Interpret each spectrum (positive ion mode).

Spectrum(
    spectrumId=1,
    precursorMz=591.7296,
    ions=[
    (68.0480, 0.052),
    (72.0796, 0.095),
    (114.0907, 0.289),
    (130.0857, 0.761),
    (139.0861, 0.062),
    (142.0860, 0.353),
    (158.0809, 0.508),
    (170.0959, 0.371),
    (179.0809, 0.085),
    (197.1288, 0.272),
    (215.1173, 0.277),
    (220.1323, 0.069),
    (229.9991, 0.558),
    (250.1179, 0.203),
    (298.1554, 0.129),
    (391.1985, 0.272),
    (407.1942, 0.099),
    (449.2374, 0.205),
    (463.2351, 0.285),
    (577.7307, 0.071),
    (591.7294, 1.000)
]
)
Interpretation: By mass alone: 170.0959 C12H12N+, 158.0809 C7H12NO3+, 142.0860 C7H12NO2+. Elutes at 9.2 min.

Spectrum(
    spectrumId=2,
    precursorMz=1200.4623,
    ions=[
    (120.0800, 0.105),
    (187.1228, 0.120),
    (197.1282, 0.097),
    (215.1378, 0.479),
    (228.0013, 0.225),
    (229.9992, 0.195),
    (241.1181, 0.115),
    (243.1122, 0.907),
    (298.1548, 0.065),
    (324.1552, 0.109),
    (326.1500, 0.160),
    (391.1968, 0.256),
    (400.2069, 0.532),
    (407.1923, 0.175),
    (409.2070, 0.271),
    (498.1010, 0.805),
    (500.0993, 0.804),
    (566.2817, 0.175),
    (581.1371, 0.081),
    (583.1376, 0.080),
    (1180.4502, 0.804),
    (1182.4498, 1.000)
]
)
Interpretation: Mass differences fit H2O to 1182.4498. By mass alone: 120.0800 C8H10N+. Elutes at 9.2 min.

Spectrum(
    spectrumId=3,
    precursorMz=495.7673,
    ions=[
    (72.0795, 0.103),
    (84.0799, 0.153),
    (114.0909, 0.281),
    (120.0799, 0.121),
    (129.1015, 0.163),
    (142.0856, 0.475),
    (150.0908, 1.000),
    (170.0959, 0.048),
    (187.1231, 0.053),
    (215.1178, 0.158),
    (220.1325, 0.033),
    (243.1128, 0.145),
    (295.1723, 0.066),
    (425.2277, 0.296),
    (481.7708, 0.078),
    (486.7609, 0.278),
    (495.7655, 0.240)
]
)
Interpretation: By mass alone: 120.0799 C8H10N+, 84.0799 C5H10N+. Elutes at 9.7 min.

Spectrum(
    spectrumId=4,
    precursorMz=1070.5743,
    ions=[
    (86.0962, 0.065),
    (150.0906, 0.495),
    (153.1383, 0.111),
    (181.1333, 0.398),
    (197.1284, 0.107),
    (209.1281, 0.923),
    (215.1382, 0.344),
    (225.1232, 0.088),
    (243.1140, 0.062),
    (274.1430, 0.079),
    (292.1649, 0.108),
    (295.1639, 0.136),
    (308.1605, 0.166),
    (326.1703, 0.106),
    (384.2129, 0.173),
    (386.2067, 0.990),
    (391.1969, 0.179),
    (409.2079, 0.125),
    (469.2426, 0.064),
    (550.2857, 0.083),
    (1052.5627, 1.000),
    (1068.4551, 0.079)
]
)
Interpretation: Mass differences fit H2O to 1052.5627. By mass alone: 153.1383 C9H17N2+, 86.0962 C5H12N+. Elutes at 9.4 min.

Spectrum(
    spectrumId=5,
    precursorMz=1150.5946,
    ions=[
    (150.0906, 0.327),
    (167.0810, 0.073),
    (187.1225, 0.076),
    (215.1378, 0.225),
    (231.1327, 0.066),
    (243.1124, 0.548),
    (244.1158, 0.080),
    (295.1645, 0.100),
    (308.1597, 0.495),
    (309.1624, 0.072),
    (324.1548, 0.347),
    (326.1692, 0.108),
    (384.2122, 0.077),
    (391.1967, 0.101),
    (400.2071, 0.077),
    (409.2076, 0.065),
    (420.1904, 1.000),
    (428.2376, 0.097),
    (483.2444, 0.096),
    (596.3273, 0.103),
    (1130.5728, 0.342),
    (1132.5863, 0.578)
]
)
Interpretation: Mass differences fit H2O to 1132.5863. Elutes at 9.5 min.

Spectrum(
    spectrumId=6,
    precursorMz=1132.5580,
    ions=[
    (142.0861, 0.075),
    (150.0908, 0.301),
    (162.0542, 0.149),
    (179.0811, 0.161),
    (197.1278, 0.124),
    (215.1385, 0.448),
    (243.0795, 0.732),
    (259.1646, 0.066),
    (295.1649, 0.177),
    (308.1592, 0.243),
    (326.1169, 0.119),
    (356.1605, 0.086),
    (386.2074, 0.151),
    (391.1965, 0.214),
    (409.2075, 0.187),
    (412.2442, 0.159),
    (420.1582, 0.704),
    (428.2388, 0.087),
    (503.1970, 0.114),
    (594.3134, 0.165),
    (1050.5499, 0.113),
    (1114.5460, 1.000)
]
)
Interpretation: Mass differences fit H2O to 1114.5460. By mass alone: 142.0861 C7H12NO2+. Elutes at 9.5 min.

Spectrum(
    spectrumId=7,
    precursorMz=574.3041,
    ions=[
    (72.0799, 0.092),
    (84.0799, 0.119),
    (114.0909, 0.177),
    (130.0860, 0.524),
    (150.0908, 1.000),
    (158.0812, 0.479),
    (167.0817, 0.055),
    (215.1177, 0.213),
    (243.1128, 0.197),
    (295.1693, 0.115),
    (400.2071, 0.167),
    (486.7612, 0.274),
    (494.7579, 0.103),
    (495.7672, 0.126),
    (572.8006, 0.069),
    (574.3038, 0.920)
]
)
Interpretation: By mass alone: 158.0812 C7H12NO3+, 130.0860 C6H12NO2+, 84.0799 C5H10N+, 72.0799 C4H10N+. Elutes at 9.9 min.

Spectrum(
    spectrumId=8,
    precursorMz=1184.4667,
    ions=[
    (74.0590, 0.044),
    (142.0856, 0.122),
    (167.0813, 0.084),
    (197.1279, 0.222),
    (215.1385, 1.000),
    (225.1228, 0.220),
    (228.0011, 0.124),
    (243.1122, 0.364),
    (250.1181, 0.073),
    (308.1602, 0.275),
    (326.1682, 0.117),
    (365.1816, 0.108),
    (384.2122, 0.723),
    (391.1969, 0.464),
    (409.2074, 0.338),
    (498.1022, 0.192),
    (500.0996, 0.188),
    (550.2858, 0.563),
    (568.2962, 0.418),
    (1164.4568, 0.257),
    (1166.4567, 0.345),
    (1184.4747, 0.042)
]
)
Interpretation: Mass differences fit H2O to 1166.4567, HF to 1164.4568. By mass alone: 167.0813 C8H11N2O2+. Elutes at 9.8 min.

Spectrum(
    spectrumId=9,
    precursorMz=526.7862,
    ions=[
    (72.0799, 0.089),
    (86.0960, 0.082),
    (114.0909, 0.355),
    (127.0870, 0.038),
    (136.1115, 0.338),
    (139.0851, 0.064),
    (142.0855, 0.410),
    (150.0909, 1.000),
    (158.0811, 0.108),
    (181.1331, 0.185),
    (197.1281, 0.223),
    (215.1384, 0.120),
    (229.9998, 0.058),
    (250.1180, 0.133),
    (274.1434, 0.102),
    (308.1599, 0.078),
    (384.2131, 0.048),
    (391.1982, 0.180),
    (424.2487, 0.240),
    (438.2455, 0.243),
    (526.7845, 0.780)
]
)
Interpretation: By mass alone: 158.0811 C7H12NO3+, 136.1115 C9H14N+, 86.0960 C5H12N+, 72.0799 C4H10N+. Elutes at 9.3 min.

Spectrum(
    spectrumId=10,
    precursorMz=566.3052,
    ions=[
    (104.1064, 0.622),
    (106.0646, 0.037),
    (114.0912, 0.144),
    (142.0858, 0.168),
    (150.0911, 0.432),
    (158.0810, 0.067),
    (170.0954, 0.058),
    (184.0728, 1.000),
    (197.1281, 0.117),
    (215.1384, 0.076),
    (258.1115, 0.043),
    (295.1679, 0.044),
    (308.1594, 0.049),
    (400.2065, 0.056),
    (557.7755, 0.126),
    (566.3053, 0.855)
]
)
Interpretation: By mass alone: 170.0954 C12H12N+, 158.0810 C7H12NO3+, 150.0911 C9H12NO+, 114.0912 C6H12NO+, 104.1064 C5H14NO+. Elutes at 9.3 min.

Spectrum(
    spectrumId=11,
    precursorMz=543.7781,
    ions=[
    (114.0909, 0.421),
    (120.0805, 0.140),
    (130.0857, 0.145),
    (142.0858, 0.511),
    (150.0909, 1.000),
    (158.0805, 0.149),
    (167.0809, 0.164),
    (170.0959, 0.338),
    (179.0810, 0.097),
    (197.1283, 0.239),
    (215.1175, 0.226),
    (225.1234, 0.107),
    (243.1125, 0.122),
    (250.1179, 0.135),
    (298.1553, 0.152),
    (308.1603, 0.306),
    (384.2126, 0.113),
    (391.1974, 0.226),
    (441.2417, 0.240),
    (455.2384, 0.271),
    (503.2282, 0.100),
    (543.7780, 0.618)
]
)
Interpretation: By mass alone: 170.0959 C12H12N+, 120.0805 C8H10N+. Elutes at 9.6 min.

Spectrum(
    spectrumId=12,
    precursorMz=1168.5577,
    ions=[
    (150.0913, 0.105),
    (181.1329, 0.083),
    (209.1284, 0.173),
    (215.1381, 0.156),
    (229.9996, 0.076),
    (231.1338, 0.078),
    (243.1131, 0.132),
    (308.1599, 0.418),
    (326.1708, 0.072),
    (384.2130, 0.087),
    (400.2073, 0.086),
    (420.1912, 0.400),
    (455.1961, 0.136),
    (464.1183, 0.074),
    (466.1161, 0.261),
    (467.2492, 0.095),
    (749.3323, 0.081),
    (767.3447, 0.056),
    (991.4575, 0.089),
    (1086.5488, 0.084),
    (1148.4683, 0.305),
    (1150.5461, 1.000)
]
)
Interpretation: Mass differences fit H2O to 1150.5461. By mass alone: 150.0913 C9H12NO+. Elutes at 9.1 min.

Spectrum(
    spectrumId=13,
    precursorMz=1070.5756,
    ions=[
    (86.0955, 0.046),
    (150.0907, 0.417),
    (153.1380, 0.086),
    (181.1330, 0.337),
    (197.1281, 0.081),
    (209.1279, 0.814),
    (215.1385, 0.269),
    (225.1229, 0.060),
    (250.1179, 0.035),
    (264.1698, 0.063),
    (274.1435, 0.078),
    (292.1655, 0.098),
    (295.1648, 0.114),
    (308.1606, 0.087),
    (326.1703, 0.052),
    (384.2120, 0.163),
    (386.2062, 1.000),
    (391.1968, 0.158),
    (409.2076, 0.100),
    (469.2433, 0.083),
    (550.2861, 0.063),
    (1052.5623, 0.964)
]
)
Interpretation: Mass differences fit H2O to 1052.5623. By mass alone: 153.1380 C9H17N2+. Elutes at 9.4 min.

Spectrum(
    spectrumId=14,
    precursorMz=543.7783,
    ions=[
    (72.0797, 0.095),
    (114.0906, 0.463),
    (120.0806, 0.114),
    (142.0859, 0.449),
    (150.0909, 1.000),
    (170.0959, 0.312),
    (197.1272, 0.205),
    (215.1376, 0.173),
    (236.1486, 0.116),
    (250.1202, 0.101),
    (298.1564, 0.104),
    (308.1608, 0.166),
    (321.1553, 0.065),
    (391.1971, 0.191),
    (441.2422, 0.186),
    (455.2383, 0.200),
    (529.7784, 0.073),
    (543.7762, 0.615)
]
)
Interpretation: By mass alone: 170.0959 C12H12N+, 120.0806 C8H10N+, 72.0797 C4H10N+. Elutes at 9.4 min.

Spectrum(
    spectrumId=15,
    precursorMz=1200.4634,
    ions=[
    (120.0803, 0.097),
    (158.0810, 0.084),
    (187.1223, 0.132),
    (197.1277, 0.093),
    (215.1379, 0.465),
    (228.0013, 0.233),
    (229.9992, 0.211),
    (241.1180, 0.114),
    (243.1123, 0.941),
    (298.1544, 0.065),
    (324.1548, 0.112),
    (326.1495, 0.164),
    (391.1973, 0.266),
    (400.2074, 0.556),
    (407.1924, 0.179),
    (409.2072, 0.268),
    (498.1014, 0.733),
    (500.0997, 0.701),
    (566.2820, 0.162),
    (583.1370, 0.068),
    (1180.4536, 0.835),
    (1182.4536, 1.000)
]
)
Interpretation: Mass differences fit H2O to 1182.4536, HF to 1180.4536. By mass alone: 158.0810 C7H12NO3+, 120.0803 C8H10N+. Elutes at 9.1 min.

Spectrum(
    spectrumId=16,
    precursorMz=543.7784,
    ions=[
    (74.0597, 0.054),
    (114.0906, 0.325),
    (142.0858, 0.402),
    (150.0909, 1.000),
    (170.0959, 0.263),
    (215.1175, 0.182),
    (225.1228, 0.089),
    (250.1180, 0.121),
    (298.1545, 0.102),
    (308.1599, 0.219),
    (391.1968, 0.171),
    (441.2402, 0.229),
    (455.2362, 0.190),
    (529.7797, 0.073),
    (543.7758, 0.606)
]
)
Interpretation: By mass alone: 170.0959 C12H12N+, 74.0597 C3H8NO+. Elutes at 9.4 min.

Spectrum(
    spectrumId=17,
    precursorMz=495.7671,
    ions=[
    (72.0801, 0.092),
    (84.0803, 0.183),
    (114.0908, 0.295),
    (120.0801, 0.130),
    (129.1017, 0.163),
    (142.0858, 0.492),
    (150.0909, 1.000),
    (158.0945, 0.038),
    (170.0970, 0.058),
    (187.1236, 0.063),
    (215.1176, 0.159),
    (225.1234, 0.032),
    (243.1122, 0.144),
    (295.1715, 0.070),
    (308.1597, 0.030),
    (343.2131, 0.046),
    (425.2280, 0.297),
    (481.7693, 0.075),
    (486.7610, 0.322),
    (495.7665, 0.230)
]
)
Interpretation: By mass alone: 170.0970 C12H12N+, 120.0801 C8H10N+, 84.0803 C5H10N+, 72.0801 C4H10N+. Elutes at 9.9 min.

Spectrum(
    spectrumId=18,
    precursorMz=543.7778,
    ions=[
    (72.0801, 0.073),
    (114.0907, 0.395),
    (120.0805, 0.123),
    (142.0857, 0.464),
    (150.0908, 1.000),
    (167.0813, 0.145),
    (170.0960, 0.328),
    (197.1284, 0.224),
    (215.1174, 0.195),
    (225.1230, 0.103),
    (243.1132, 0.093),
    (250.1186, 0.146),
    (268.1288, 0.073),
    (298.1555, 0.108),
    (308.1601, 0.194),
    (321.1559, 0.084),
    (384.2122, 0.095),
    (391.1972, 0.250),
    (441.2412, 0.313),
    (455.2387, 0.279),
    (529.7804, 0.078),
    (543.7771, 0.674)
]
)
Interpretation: By mass alone: 170.0960 C12H12N+, 167.0813 C8H11N2O2+, 120.0805 C8H10N+, 72.0801 C4H10N+. Elutes at 9.6 min.

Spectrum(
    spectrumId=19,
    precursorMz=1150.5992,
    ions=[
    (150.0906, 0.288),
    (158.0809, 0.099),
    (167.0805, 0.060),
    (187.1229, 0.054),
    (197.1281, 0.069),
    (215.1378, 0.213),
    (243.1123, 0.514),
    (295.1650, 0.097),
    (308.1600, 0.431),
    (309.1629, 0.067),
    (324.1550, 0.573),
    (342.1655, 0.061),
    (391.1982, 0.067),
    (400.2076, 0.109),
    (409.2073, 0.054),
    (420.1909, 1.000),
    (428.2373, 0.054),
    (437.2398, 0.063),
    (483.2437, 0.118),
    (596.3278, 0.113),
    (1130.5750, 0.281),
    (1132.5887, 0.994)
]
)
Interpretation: Mass differences fit H2O to 1132.5887. By mass alone: 158.0809 C7H12NO3+. Elutes at 9.4 min.

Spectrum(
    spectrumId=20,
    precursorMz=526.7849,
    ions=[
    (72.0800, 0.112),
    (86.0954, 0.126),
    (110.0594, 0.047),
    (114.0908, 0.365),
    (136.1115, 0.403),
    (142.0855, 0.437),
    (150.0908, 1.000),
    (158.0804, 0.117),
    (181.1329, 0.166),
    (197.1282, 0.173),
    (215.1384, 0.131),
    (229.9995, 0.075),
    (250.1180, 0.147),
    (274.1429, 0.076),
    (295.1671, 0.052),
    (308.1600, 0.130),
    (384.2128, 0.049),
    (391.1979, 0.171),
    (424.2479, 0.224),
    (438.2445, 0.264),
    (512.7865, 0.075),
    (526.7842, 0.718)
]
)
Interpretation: By mass alone: 136.1115 C9H14N+, 86.0954 C5H12N+, 72.0800 C4H10N+. Elutes at 9.4 min.

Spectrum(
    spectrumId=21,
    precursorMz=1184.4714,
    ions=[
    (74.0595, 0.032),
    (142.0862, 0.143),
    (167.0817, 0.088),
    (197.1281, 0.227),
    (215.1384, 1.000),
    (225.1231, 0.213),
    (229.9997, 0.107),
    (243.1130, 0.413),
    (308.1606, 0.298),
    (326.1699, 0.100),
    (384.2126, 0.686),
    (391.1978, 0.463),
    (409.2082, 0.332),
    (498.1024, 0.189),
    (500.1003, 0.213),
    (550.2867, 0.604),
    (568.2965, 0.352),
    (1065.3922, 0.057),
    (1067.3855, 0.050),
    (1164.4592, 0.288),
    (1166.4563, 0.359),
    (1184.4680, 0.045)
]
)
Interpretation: Mass differences fit H2O to 1166.4563. By mass alone: 142.0862 C7H12NO2+. Elutes at 9.8 min.

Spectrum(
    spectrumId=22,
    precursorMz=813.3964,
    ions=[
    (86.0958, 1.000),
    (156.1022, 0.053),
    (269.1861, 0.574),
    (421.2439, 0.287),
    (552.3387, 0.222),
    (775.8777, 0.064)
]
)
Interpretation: By mass alone: 156.1022 C8H14NO2+, 86.0958 C5H12N+. Elutes at 9.2 min.

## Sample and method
Source: Dichothrix
MS platform: impact II
Preparation in this study: Organic extracts (MeOH; BuOH and EtOAc fractions of Dichothrix) analyzed by LC-MS/MS on a Bruker impact II.
Run details: extract: butanol
Project: Sea Urchin Feeding studies
